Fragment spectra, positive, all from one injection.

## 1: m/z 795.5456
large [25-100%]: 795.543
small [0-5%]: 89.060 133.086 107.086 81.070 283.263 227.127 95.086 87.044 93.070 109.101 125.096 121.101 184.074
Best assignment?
Low-mass fragments fit 133.086 C6H13O3+, 121.101 C9H13+, 109.101 C8H13+, 107.086 C8H11+, 95.086 C7H11+, 93.070 C7H9+, 89.060 C4H9O2+, 87.044 C4H7O2+, 81.070 C6H9+. Formula: undetermined. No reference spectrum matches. Elutes at 5.5 min.

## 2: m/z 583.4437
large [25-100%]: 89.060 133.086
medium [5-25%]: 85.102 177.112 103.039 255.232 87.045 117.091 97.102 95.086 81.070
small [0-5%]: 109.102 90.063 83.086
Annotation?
[M+H]+ of C30H62O10; probably Polidocanol, CCCCCCCCCCCCOCCOCCOCCOCCOCCOCCOCCOCCOCCO or a near isomer. Class: Organooxygen compounds. Estimated probability 0.80. Elutes at 5.5 min.
Peak formulas, by exact mass: 81.070 C6H9+ | 83.086 C6H11+ | 85.102 C6H13+ | 87.045 C4H7O2+ | 89.060 C4H9O2+ | 95.086 C7H11+ | 97.102 C7H13+ | 103.039 C4H7O3+ | 109.102 C8H13+ | 117.091 C6H13O2+ | 133.086 C6H13O3+ | 177.112 C8H17O4+ | 255.232 C16H31O2+
Chance of each structure for C30H62O10 [M+H]+: Polidocanol, CCCCCCCCCCCCOCCOCCOCCOCCOCCOCCOCCOCCOCCO (0.80) | not listed (0.20)

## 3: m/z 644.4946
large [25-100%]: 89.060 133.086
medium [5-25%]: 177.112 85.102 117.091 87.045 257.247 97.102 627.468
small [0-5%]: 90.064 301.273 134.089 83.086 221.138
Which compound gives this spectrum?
[M+NH4]+ of C32H66O11; a weak lead is CCCCCCCCCCCCOCCOCCOCCOCCOCCOCCOCCOCCOCCOCCO or something close to it. Class: Organooxygen compounds. Estimated probability 0.66. Elutes at 5.5 min.
Peak formulas, by exact mass: 85.102 C6H13+ | 87.045 C4H7O2+ | 89.060 C4H9O2+ | 97.102 C7H13+ | 117.091 C6H13O2+ | 133.086 C6H13O3+ | 177.112 C8H17O4+ | 257.247 C16H33O2+ | 301.273 C18H37O3+ | 627.468 C32H67O11+ (loss of NH3)
Chance of each structure for C32H66O11 [M+NH4]+: CCCCCCCCCCCCOCCOCCOCCOCCOCCOCCOCCOCCOCCOCCO (0.66) | CC(C)CC(C)CC(CC(C)C)OCCOCCOCCOCCOCCOCCOCCOCCOCCOCCO (0.03) | not listed (0.31)

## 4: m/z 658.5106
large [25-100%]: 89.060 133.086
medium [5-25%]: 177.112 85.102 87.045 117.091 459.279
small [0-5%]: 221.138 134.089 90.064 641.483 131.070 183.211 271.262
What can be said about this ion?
[M+NH4]+ of C33H68O11; a weak lead is C13-Alcohol-10-ethoxylate, CCCCCCCCCCCCCOCCOCCOCCOCCOCCOCCOCCOCCOCCOCCO or something close to it. Estimated probability 0.52. Elutes at 5.6 min.
Peak formulas, by exact mass: 85.102 C6H13+ | 87.045 C4H7O2+ | 89.060 C4H9O2+ | 117.091 C6H13O2+ | 133.086 C6H13O3+ | 177.112 C8H17O4+ | 221.138 C10H21O5+ | 459.279 C20H43O11+ (loss of C13H29N) | 641.483 C33H69O11+ (loss of NH3)
Chance of each structure for C33H68O11 [M+NH4]+: C13-Alcohol-10-ethoxylate, CCCCCCCCCCCCCOCCOCCOCCOCCOCCOCCOCCOCCOCCOCCO (0.41) | CC(C)CCCCCCCCCCOCCOCCOCCOCCOCCOCCOCCOCCOCCOCCO (0.05) | not listed (0.54)

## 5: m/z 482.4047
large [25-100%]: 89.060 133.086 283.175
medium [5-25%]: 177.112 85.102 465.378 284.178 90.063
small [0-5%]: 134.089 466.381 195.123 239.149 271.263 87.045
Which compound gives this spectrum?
C25H56NO7+; most likely C25H52O7 as [M+NH4]+. No structure assigned. Class: Organooxygen compounds. Estimated probability 0.86. Elutes at 5.6 min.
Peak formulas, by exact mass: 85.102 C6H13+ | 195.123 C8H19O5+ | 283.175 C12H27O7+ (loss of C13H29N) | 465.378 C25H53O7+ (loss of NH3)
Chance of each structure for C25H52O7 [M+NH4]+: CCCCCCCCCCCCCOCCOCCOCCOCCOCCOCCO (0.27) | CCCCCCCCCCCC(C)OCCOCCOCCOCCOCCOCCO (in silico) (0.08) | not listed (0.65)

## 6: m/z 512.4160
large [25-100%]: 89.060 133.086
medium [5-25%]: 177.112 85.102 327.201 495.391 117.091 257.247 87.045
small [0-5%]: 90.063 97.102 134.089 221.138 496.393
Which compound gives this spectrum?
[M+NH4]+ of C26H54O8; a weak lead is Dodecylheptaglycol, CCCCCCCCCCCCOCCOCCOCCOCCOCCOCCOCCO or something close to it. Estimated probability 0.70. Elutes at 5.5 min.
Peak formulas, by exact mass: 85.102 C6H13+ | 87.045 C4H7O2+ | 89.060 C4H9O2+ | 97.102 C7H13+ | 117.091 C6H13O2+ | 133.086 C6H13O3+ | 177.112 C8H17O4+ | 257.247 C16H33O2+ | 327.201 C14H31O8+ (loss of C12H27N) | 495.391 C26H55O8+ (loss of NH3)
Chance of each structure for C26H54O8 [M+NH4]+: Dodecylheptaglycol, CCCCCCCCCCCCOCCOCCOCCOCCOCCOCCOCCO (0.70) | not listed (0.30)

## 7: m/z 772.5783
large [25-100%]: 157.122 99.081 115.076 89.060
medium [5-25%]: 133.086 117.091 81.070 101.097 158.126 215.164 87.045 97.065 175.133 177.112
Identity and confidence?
Ion formula probably C39H82NO13+. Estimated probability 0.53. Elutes at 5.5 min.
Peak formulas, by exact mass: 81.070 C6H9+ | 87.045 C4H7O2+ | 89.060 C4H9O2+ | 97.065 C6H9O+ | 99.081 C6H11O+ | 101.097 C6H13O+ | 115.076 C6H11O2+ | 117.091 C6H13O2+ | 133.086 C6H13O3+ | 157.122 C9H17O2+ | 175.133 C9H19O3+ | 177.112 C8H17O4+ | 215.164 C12H23O3+
Chance of each structure for C39H78O13 [M+NH4]+: C=CCOCC(C)OCC(C)OCC(C)OCC(C)OCC(C)OCC(C)OCC(C)OCC(C)OCC(C)OCC(C)OCC(C)OCC(C)O (in silico) (0.09) | C=CCOC(C)COC(C)COC(C)COC(C)COC(C)COC(C)COC(C)COC(C)COC(C)COC(C)COC(C)COC(C)CO (in silico) (0.04) | not listed (0.87)

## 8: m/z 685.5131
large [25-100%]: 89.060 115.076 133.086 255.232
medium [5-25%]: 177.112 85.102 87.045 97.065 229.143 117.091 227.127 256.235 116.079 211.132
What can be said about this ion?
Low-mass fragments fit 133.086 C6H13O3+, 117.091 C6H13O2+, 115.076 C6H11O2+, 97.065 C6H9O+, 89.060 C4H9O2+, 87.045 C4H7O2+, 85.102 C6H13+. Formula: undetermined. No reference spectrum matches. Elutes at 5.6 min.

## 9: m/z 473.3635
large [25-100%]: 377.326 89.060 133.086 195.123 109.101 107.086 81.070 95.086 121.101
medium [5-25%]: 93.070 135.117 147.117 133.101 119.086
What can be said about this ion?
Ion formula probably C30H49O4+. This scan alone may not settle the call. Estimated probability 0.61. Elutes at 5.6 min.
Peak formulas, by exact mass: 81.070 C6H9+ | 93.070 C7H9+ | 95.086 C7H11+ | 107.086 C8H11+ | 109.101 C8H13+ | 119.086 C9H11+ | 121.101 C9H13+ | 133.101 C10H13+ | 135.117 C10H15+ | 147.117 C11H15+

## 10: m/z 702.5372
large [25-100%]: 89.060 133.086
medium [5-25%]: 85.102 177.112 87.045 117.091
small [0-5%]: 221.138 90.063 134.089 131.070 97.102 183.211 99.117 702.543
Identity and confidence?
C35H76NO12+; most likely C35H72O12 as [M+NH4]+. No structure assigned. Class: Organooxygen compounds. Estimated probability 0.80. Elutes at 5.5 min.
Peak formulas, by exact mass: 85.102 C6H13+ | 87.045 C4H7O2+ | 89.060 C4H9O2+ | 117.091 C6H13O2+ | 131.070 C6H11O3+ | 133.086 C6H13O3+ | 177.112 C8H17O4+ | 221.138 C10H21O5+ | 702.543 C35H76NO12+ (precursor)
Chance of each structure for C35H72O12 [M+NH4]+: CCCCCCCCCCCCCOCCOCCOCCOCCOCCOCCOCCOCCOCCOCCOCCO (0.47) | CC(C)CCCCCCCCCCOCCOCCOCCOCCOCCOCCOCCOCCOCCOCCOCCO (0.04) | not listed (0.49)

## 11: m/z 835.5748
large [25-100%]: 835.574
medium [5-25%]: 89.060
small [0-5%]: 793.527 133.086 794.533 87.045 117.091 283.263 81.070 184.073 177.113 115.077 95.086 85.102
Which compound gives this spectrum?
C42H84NaO14+; most likely C42H84O14 as [M+Na]+. No structure assigned. This ion alone may not settle the call. Estimated probability 0.71. Elutes at 5.6 min.
Peak formulas, by exact mass: 81.070 C6H9+ | 85.102 C6H13+ | 87.045 C4H7O2+ | 89.060 C4H9O2+ | 95.086 C7H11+ | 117.091 C6H13O2+ | 133.086 C6H13O3+ | 177.113 C8H17O4+ | 184.073 C9H12O4+• | 283.263 C18H35O2+ | 793.527 C39H78NaO14+ (loss of C3H6) | 835.574 C42H84NaO14+ (precursor)

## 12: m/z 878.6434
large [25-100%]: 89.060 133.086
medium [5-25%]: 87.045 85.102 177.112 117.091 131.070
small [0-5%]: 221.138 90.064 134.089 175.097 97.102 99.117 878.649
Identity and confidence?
C43H92NO16+; most likely C43H88O16 as [M+NH4]+. No structure assigned. Estimated probability 0.71. Elutes at 5.5 min.
Peak formulas, by exact mass: 85.102 C6H13+ | 87.045 C4H7O2+ | 89.060 C4H9O2+ | 117.091 C6H13O2+ | 131.070 C6H11O3+ | 133.086 C6H13O3+ | 177.112 C8H17O4+ | 221.138 C10H21O5+ | 878.649 C43H92NO16+ (precursor)
Chance of each structure for C43H88O16 [M+NH4]+: CCCCCCCCCCCCCOCCOCCOCCOCCOCCOCCOCCOCCOCCOCCOCCOCCOCCOCCOCCO (0.36) | CC(C)CCCCCCCCCCOCCOCCOCCOCCOCCOCCOCCOCCOCCOCCOCCOCCOCCOCCOCCO (0.07) | not listed (0.57)

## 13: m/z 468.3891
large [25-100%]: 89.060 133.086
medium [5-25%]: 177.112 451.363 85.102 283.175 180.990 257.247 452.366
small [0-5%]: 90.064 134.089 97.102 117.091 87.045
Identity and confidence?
C24H54NO7+; most likely C24H50O7 as [M+NH4]+. No structure assigned. Class: Organooxygen compounds. Estimated probability 0.81. Elutes at 5.5 min.
Peak formulas, by exact mass: 85.102 C6H13+ | 257.247 C16H33O2+ | 283.175 C12H27O7+ (loss of C12H27N) | 451.363 C24H51O7+ (loss of NH3)
Chance of each structure for C24H50O7 [M+NH4]+: Hexaethylene glycol monododecyl ether, CCCCCCCCCCCCOCCOCCOCCOCCOCCOCCO (0.38) | CCCCCCCCCCC(C)OCCOCCOCCOCCOCCOCCO (in silico) (0.05) | not listed (0.57)

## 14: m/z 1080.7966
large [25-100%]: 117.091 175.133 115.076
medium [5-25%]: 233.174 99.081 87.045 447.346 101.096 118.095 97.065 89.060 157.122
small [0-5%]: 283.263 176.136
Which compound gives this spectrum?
[M+NH4]+ of C54H110O19; best candidate, uncertain: CC(O)COC(C)COC(C)COC(C)COC(C)COC(C)COC(C)COC(C)COC(C)COC(C)COC(C)COC(C)COC(C)COC(C)COC(C)COC(C)COC(C)COC(C)CO. Class: Organooxygen compounds. Estimated probability 0.63. Elutes at 5.6 min.
Peak formulas, by exact mass: 87.045 C4H7O2+ | 89.060 C4H9O2+ | 97.065 C6H9O+ | 99.081 C6H11O+ | 101.096 C6H13O+ | 115.076 C6H11O2+ | 117.091 C6H13O2+ | 157.122 C9H17O2+ | 175.133 C9H19O3+ | 233.174 C12H25O4+ | 283.263 C18H35O2+ | 447.346 C28H47O4+
Chance of each structure for C54H110O19 [M+NH4]+: CC(O)COC(C)COC(C)COC(C)COC(C)COC(C)COC(C)COC(C)COC(C)COC(C)COC(C)COC(C)COC(C)COC(C)COC(C)COC(C)COC(C)COC(C)CO (0.63) | not listed (0.37)

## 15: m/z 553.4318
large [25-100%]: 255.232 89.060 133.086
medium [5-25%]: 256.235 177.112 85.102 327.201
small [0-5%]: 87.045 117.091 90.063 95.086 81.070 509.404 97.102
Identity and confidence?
C29H61O9+; most likely C29H60O9 as [M+H]+. No structure assigned. Class: Organooxygen compounds. Estimated probability 0.85. Elutes at 5.6 min.
Peak formulas, by exact mass: 85.102 C6H13+ | 87.045 C4H7O2+ | 89.060 C4H9O2+ | 133.086 C6H13O3+ | 177.112 C8H17O4+ | 255.232 C16H31O2+ | 327.201 C14H31O8+
Chance of each structure for C29H60O9 [M+H]+: CCCCCCCCCCCCCOCCOCCOCCOCCOCCOCCOCCOCCO (0.28) | not listed (0.72)

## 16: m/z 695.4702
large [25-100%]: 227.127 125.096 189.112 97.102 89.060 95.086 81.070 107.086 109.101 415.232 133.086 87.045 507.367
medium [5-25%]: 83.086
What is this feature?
Ion formula probably C39H67O10+. Elutes at 5.6 min.
Peak formulas, by exact mass: 81.070 C6H9+ | 83.086 C6H11+ | 87.045 C4H7O2+ | 95.086 C7H11+ | 97.102 C7H13+ | 107.086 C8H11+ | 109.101 C8H13+ | 189.112 C9H17O4+ | 227.127 C12H19O4+ | 415.232 C21H35O8+ | 507.367 C30H51O6+ (loss of C9H16O4)

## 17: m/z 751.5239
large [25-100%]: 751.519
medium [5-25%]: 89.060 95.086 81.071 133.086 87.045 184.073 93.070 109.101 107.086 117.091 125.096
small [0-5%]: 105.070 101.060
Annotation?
Low-mass fragments fit 133.086 C6H13O3+, 117.091 C6H13O2+, 109.101 C8H13+, 107.086 C8H11+, 105.070 C8H9+, 101.060 C5H9O2+, 95.086 C7H11+, 93.070 C7H9+, 89.060 C4H9O2+, 87.045 C4H7O2+, 81.071 C6H9+. Formula: undetermined. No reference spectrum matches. Elutes at 5.6 min.

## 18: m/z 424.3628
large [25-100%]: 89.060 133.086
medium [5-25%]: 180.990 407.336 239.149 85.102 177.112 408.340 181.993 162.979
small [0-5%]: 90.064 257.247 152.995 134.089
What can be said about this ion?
[M+NH4]+ of C22H46O6; probably Laureth-5, CCCCCCCCCCCCOCCOCCOCCOCCOCCO or a near isomer. Class: Organooxygen compounds. Estimated probability 0.80. Elutes at 5.5 min.
Peak formulas, by exact mass: 85.102 C6H13+ | 239.149 C10H23O6+ (loss of C12H27N) | 407.336 C22H47O6+ (loss of NH3)
Chance of each structure for C22H46O6 [M+NH4]+: Laureth-5, CCCCCCCCCCCCOCCOCCOCCOCCOCCO (0.80) | not listed (0.20)

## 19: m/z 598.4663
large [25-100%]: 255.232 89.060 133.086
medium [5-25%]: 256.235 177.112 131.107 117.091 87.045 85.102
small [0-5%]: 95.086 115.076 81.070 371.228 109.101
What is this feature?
Formula candidates: C34H64NO7+ (score 0.77, explains 84%). If C34H64NO7+: fragment formulas: 255.232 C16H31O2+, 131.107 C7H15O2+, 117.091 C6H13O2+, 95.086 C7H11+, 87.045 C4H7O2+, 85.102 C6H13+. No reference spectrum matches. Elutes at 5.6 min.

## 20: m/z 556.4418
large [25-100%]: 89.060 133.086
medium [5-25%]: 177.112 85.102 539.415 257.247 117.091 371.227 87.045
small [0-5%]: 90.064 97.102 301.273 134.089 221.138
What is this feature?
[M+NH4]+ of C28H58O9; a weak lead is Octaethylene glycol monododecyl ether, CCCCCCCCCCCCOCCOCCOCCOCCOCCOCCOCCOCCO or something close to it. Class: Organooxygen compounds. Estimated probability 0.58. Elutes at 5.5 min.
Peak formulas, by exact mass: 85.102 C6H13+ | 87.045 C4H7O2+ | 89.060 C4H9O2+ | 97.102 C7H13+ | 117.091 C6H13O2+ | 133.086 C6H13O3+ | 177.112 C8H17O4+ | 257.247 C16H33O2+ | 301.273 C18H37O3+ | 371.227 C16H35O9+ (loss of C12H27N) | 539.415 C28H59O9+ (loss of NH3)
Chance of each structure for C28H58O9 [M+NH4]+: Octaethylene glycol monododecyl ether, CCCCCCCCCCCCOCCOCCOCCOCCOCCOCCOCCOCCO (0.58) | not listed (0.42)

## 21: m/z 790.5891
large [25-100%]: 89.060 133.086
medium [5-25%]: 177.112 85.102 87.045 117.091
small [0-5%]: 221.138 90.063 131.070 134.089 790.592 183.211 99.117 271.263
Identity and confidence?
C39H84NO14+; most likely C39H80O14 as [M+NH4]+. No structure assigned. Estimated probability 0.84. Elutes at 5.5 min.
Peak formulas, by exact mass: 85.102 C6H13+ | 87.045 C4H7O2+ | 89.060 C4H9O2+ | 117.091 C6H13O2+ | 131.070 C6H11O3+ | 133.086 C6H13O3+ | 177.112 C8H17O4+ | 221.138 C10H21O5+ | 790.592 C39H84NO14+ (precursor)
Chance of each structure for C39H80O14 [M+NH4]+: CCCCCCCCCCCCCOCCOCCOCCOCCOCCOCCOCCOCCOCCOCCOCCOCCOCCO (0.45) | CC(C)CCCCCCCCCCOCCOCCOCCOCCOCCOCCOCCOCCOCCOCCOCCOCCOCCO (0.05) | not listed (0.50)

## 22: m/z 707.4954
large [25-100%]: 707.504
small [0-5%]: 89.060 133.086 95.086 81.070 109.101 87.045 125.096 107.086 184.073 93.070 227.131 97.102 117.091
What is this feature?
Low-mass fragments fit 133.086 C6H13O3+, 117.091 C6H13O2+, 109.101 C8H13+, 107.086 C8H11+, 97.102 C7H13+, 95.086 C7H11+, 93.070 C7H9+, 89.060 C4H9O2+, 87.045 C4H7O2+, 81.070 C6H9+. Formula candidates: C38H67N4O8+ (score 0.08, explains 96%). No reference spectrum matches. Elutes at 5.6 min.

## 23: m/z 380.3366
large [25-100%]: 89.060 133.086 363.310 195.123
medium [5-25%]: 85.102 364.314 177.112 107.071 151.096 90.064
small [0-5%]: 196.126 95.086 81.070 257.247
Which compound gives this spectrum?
[M+NH4]+ of C20H42O5; probably 3,6,9,12-Tetraoxatetracosan-1-ol, CCCCCCCCCCCCOCCOCCOCCOCCO or a near isomer. Class: Organooxygen compounds. Estimated probability 0.81. Elutes at 5.6 min.
Peak formulas, by exact mass: 81.070 C6H9+ | 85.102 C6H13+ | 95.086 C7H11+ | 107.071 C4H11O3+ | 151.096 C6H15O4+ | 195.123 C8H19O5+ (loss of C12H27N) | 363.310 C20H43O5+ (loss of NH3)
Chance of each structure for C20H42O5 [M+NH4]+: 3,6,9,12-Tetraoxatetracosan-1-ol, CCCCCCCCCCCCOCCOCCOCCOCCO (0.81) | 2-[2-[2-[2-(3-methylundecoxy)ethoxy]ethoxy]ethoxy]ethanol, CCCCCCCCC(C)CCOCCOCCOCCOCCO (0.06) | not listed (0.13)

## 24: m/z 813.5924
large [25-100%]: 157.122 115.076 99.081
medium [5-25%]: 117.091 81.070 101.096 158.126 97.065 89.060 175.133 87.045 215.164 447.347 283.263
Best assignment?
C42H85O14+; most likely C42H84O14 as [M+H]+. No structure assigned. This scan alone may not settle the call. Estimated probability 0.72. Elutes at 5.6 min.
Peak formulas, by exact mass: 81.070 C6H9+ | 87.045 C4H7O2+ | 89.060 C4H9O2+ | 97.065 C6H9O+ | 99.081 C6H11O+ | 101.096 C6H13O+ | 115.076 C6H11O2+ | 117.091 C6H13O2+ | 157.122 C9H17O2+ | 175.133 C9H19O3+ | 215.164 C12H23O3+ | 283.263 C18H35O2+ | 447.347 C28H47O4+

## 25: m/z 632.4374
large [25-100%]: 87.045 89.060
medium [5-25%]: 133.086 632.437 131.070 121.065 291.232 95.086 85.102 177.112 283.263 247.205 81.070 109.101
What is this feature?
[M+NH4]+ of C33H58O10; best candidate, uncertain: CCCCCCCCCc1ccc(OCCOCCOCCOCCOCCOCCOCCOCCOC(C)=O)cc1. Class: Phenol ethers. Estimated probability 0.61. Elutes at 5.6 min.
Peak formulas, by exact mass: 81.070 C6H9+ | 85.102 C6H13+ | 87.045 C4H7O2+ | 89.060 C4H9O2+ | 95.086 C7H11+ | 109.101 C8H13+ | 121.065 C8H9O+ | 131.070 C6H11O3+ | 133.086 C6H13O3+ | 177.112 C8H17O4+ | 247.205 C17H27O+ | 283.263 C18H35O2+ | 291.232 C19H31O2+ | 632.437 C33H62NO10+ (precursor)
Chance of each structure for C33H58O10 [M+NH4]+: CCCCCCCCCc1ccc(OCCOCCOCCOCCOCCOCCOCCOCCOC(C)=O)cc1 (0.61) | CCCCCCCCCc1ccc(OCCOCCOCCOCCOCCOCCOCCOCCOCC=O)cc1 (0.05) | not listed (0.34)

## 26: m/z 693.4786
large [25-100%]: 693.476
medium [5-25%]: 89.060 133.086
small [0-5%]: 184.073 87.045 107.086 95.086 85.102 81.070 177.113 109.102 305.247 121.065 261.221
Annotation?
Low-mass fragments fit 133.086 C6H13O3+, 121.065 C8H9O+, 109.102 C8H13+, 107.086 C8H11+, 95.086 C7H11+, 89.060 C4H9O2+, 87.045 C4H7O2+, 85.102 C6H13+, 81.070 C6H9+. Formula: undetermined. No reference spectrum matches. Elutes at 5.5 min.

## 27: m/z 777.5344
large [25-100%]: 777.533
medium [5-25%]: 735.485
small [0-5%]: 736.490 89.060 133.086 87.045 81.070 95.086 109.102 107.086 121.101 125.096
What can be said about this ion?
Low-mass fragments fit 133.086 C6H13O3+, 121.101 C9H13+, 109.102 C8H13+, 107.086 C8H11+, 95.086 C7H11+, 89.060 C4H9O2+, 87.045 C4H7O2+, 81.070 C6H9+. Formula: undetermined. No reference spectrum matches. Elutes at 5.5 min.

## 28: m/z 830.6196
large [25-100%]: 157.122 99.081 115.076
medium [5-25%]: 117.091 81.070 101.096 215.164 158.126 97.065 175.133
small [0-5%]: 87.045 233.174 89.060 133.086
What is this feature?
Ion formula probably C42H88NO14+. Estimated probability 0.63. Elutes at 5.6 min.
Peak formulas, by exact mass: 81.070 C6H9+ | 87.045 C4H7O2+ | 97.065 C6H9O+ | 99.081 C6H11O+ | 101.096 C6H13O+ | 115.076 C6H11O2+ | 117.091 C6H13O2+ | 157.122 C9H17O2+ | 175.133 C9H19O3+ | 215.164 C12H23O3+
Chance of each structure for C42H84O14 [M+NH4]+: C=CCOCC(C)OCC(C)OCC(C)OCC(C)OCC(C)OCC(C)OCC(C)OCC(C)OCC(C)OCC(C)OCC(C)OCC(C)OCC(C)O (in silico) (0.15) | not listed (0.85)

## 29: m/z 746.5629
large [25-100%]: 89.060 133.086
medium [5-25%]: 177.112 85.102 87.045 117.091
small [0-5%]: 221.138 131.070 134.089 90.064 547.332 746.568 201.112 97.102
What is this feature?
[M+NH4]+ of C37H76O13; a weak lead is CCCCCCCCCCCCCOCCOCCOCCOCCOCCOCCOCCOCCOCCOCCOCCOCCO or something close to it. Estimated probability 0.51. Elutes at 5.6 min.
Peak formulas, by exact mass: 85.102 C6H13+ | 87.045 C4H7O2+ | 89.060 C4H9O2+ | 117.091 C6H13O2+ | 131.070 C6H11O3+ | 133.086 C6H13O3+ | 177.112 C8H17O4+ | 221.138 C10H21O5+ | 547.332 C24H51O13+ (loss of C13H29N) | 746.568 C37H80NO13+ (precursor)
Chance of each structure for C37H76O13 [M+NH4]+: CCCCCCCCCCCCCOCCOCCOCCOCCOCCOCCOCCOCCOCCOCCOCCOCCO (0.37) | CC(C)CCCCCCCCCCOCCOCCOCCOCCOCCOCCOCCOCCOCCOCCOCCOCCO (0.04) | not listed (0.59)

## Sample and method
Source given for the study: environmental samples
Instrument: Q Exactive
Study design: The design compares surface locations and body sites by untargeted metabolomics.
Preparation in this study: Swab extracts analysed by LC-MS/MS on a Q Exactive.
Material: car surface swab
Data set: MS Human habitat Group 3
